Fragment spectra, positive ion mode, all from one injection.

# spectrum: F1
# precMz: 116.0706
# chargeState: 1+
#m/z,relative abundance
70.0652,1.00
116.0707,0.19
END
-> Ion C5H10NO2+, likely [M+H]+ of C5H9NO2; structure open. This scan alone may not settle the call. (p = 0.80). RT = 7.9 min Collision energy 57.
Fragment ions: 70.0652: C4H8N+ (CH2O2 lost) | 116.0707: precursor
Chance of each structure for C5H9NO2 [M+H]+: Proline, O=C(O)C1CCCN1, p=29% | Allylglycine, C=CCC(N)C(=O)O, p=3% | not listed, p=68%

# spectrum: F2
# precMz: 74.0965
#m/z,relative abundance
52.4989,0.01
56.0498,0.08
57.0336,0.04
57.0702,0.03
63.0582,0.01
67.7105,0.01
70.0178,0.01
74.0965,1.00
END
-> Ion formula C4H12N+; adduct and structure open. RT = 7.9 min Collision energy 57.

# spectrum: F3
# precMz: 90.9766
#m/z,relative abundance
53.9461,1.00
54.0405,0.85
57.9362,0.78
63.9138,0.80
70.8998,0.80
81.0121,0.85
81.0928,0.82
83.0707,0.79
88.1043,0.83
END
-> Likely siloxane background ion. This scan alone may not settle the call. (p = 0.93). RT = 7.9 min Collision energy 57.

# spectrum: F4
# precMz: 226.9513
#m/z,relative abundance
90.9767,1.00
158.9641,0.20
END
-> Probably not a sample metabolite as such: salt cluster ion, C3HO4F3Na3+. (p = 0.97). RT = 7.9 min Collision energy 57.

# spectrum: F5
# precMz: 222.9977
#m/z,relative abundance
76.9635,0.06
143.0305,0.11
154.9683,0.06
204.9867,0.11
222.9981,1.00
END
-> [M+Na]+ of C4H9O7P; best candidate, uncertain: Erythrose 4-phosphate, O=CC(O)C(O)COP(=O)(O)O. (p = 0.56). RT = 8.0 min Collision energy 57.
Fragment ions: 143.0305: C4H8NaO4+ (HPO3 lost) | 204.9867: C4H7NaO6P+ (H2O lost) | 222.9981: precursor
Chance of each structure for C4H9O7P [M+Na]+: Erythrose 4-phosphate, O=CC(O)C(O)COP(=O)(O)O, p=56% | not listed, p=44%

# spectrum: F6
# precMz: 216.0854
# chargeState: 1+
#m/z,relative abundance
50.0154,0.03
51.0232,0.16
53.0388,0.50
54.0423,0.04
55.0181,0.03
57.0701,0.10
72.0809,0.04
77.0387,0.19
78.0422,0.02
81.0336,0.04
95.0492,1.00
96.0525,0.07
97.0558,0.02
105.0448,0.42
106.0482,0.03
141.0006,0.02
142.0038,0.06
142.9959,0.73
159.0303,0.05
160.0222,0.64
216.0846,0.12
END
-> Mass differences fit C4H8 to 160.0222. Fragments with one fitting formula: 105.0448 C6H5N2+, 95.0492 C6H7O+, 77.0387 C6H5+, 57.0701 C4H9+, 53.0388 C4H5+, 51.0232 C4H3+. RT = 8.0 min Collision energy 57.

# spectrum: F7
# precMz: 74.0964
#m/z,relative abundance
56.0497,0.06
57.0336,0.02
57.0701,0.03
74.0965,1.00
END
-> Tentative composition C4H12N+. RT = 8.0 min Collision energy 57.

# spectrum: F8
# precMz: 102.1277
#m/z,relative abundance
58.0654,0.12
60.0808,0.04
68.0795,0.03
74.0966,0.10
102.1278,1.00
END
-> Ion C6H16N+, likely [M+H]+ of C6H15N; structure open. (p = 0.83). RT = 8.0 min Collision energy 57.
Fragment ions: 58.0654: C3H8N+ (C3H8 lost) | 60.0808: C3H10N+ (C3H6 lost) | 74.0966: C4H12N+ (C2H4 lost) | 102.1278: precursor
Chance of each structure for C6H15N [M+H]+: Triethylamine, CCN(CC)CC, p=35% | hexylamine, CCCCCCN, p=20% | 1,3-Dimethylbutylamine, CC(C)CC(C)N, p=6% | Dipropylamine, CCCNCCC, p=3% | not listed, p=36%

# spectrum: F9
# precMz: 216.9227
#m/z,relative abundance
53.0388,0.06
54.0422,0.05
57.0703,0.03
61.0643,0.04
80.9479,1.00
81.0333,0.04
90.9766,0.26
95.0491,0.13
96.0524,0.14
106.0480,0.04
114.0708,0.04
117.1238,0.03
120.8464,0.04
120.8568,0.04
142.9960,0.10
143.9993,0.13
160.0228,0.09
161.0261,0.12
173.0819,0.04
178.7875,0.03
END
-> Likely inorganic or metal-containing ion. (p = 0.80). RT = 8.0 min Collision energy 57.

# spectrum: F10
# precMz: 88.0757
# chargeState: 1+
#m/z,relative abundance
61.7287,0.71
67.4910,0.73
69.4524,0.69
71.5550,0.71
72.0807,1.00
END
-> Ion formula C4H10NO+; adduct and structure open. This scan alone may not settle the call. Much of the strong signal is not assigned to this ion. RT = 8.0 min Collision energy 57.

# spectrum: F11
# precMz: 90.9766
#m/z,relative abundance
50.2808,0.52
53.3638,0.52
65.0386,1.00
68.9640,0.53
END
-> Likely siloxane background ion. This scan alone may not settle the call. (p = 0.93). RT = 8.0 min Collision energy 57.

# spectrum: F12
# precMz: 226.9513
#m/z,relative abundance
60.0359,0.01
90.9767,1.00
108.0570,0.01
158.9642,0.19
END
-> Likely inorganic or metal-containing ion. (p = 0.65). RT = 8.0 min Collision energy 57.

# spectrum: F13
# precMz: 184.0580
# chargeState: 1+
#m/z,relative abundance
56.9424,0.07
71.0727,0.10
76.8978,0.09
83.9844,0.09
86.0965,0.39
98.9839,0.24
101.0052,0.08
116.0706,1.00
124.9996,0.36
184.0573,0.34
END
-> Ion C6H11NNaO4+, likely [M+Na]+ of C6H11NO4; structure open. This ion alone may not settle the call. (p = 0.90). RT = 8.0 min Collision energy 57.
Fragment ions: 116.0706: C5H10NO2+ (CHNaO2 lost) | 184.0573: precursor

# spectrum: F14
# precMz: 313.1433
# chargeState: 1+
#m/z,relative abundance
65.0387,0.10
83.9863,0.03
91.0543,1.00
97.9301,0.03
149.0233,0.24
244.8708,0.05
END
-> Likely Benzyl butyl phthalate, CCCCOC(=O)c1ccccc1C(=O)OCc1ccccc1 or a close isomer (C19H20O4, [M+H]+). (p = 0.84). RT = 8.0 min Collision energy 57.
Fragment ions: 65.0387: C5H5+ | 91.0543: C7H7+ | 149.0233: C8H5O3+
Chance of each structure for C19H20O4 [M+H]+: Benzyl butyl phthalate, CCCCOC(=O)c1ccccc1C(=O)OCc1ccccc1, p=84% | not listed, p=16%

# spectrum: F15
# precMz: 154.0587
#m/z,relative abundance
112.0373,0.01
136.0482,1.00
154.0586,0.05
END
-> Likely Creatine, CN(CC(=O)O)C(=N)N (C4H9N3O2, [M+Na]+). (p = 0.74). RT = 8.0 min Collision energy 57.
Fragment ions: 136.0482: C4H7N3NaO+ (H2O lost) | 154.0586: precursor
Chance of each structure for C4H9N3O2 [M+Na]+: Creatine, CN(CC(=O)O)C(=N)N, p=74% | not listed, p=26%

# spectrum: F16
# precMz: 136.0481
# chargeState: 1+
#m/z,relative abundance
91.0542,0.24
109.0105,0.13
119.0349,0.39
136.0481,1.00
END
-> Tentative composition C4H7N3NaO+. This ion alone may not settle the call. RT = 8.0 min Collision energy 57.

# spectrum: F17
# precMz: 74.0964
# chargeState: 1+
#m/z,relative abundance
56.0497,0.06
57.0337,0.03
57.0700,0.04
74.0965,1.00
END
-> Tentative composition C4H12N+. RT = 8.1 min Collision energy 57.

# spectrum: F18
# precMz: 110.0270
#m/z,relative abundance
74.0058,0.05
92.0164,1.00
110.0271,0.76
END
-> [M+H]+ of C2H7NO2S; best candidate, uncertain: Hypotaurine, NCCS(=O)O. (p = 0.66). RT = 8.1 min Collision energy 57.
Fragment ions: 74.0058: C2H4NS+ (2 H2O lost) | 92.0164: C2H6NOS+ (H2O lost) | 110.0271: precursor
Chance of each structure for C2H7NO2S [M+H]+: Hypotaurine, NCCS(=O)O, p=66% | not listed, p=34%

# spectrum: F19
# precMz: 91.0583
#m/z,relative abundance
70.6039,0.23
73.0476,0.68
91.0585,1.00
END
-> Tentative composition C3H8NO2+. What was isolated is the M+1 isotope of that ion. RT = 8.1 min Collision energy 57.

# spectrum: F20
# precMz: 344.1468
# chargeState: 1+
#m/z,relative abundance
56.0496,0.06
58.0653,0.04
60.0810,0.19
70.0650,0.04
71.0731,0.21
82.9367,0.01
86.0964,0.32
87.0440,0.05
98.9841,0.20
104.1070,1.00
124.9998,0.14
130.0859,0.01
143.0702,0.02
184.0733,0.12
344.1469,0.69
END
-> A weak lead: LPC 4:0;O, C12H26NO8P, [M+H]+. (p = 0.68). RT = 8.1 min Collision energy 57.
Fragment ions: 56.0496: C3H6N+ | 58.0653: C3H8N+ | 60.0810: C3H10N+ | 86.0964: C5H12N+ | 87.0440: C4H7O2+ | 98.9841: H4O4P+ | 104.1070: C5H14NO+ | 124.9998: C2H6O4P+ | 184.0733: C5H15NO4P+ | 344.1469: precursor

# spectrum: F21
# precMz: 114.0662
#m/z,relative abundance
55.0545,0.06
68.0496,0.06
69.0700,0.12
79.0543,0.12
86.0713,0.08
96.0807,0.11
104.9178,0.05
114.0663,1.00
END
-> Ion formula C4H8N3O+; adduct and structure open. This scan alone may not settle the call. RT = 8.1 min Collision energy 57.

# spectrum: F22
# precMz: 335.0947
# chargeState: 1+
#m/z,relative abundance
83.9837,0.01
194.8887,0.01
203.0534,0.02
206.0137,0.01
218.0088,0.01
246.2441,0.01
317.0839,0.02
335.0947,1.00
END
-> Ion C11H20NaO10+, likely [M+Na]+ of C11H20O10; structure open. (p = 0.78). RT = 8.1 min Collision energy 57.
Fragment ions: 83.9837: C3O3+• | 203.0534: C6H12NaO6+ | 317.0839: C11H18NaO9+ (H2O lost) | 335.0947: precursor
Chance of each structure for C11H20O10 [M+Na]+: Vicianose, OC1COC(OCC2OC(O)C(O)C(O)C2O)C(O)C1O, p=29% | sambubiose, OCC1OC(O)C(OC2OCC(O)C(O)C2O)C(O)C1O, p=5% | O=C(COC1OCC(O)C(O)C1O)C(O)C(O)C(O)CO, p=3% | beta-Gal-(1->3)-Ara, OCC1OC(OC2C(O)COC(O)C2O)C(O)C(O)C1O, p=3% | not listed, p=60%

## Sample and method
Sample origin: Homo sapiens; Rickettsia parkeri
Mass spectrometer: Thermo Q Exactive HF hybrid Orbitrap
This injection: material: A549 cells; treatment: Rickettsia parkeri infection; strain: A549; time: 4 days; genotype: Rickettsia parkeri & human
Study: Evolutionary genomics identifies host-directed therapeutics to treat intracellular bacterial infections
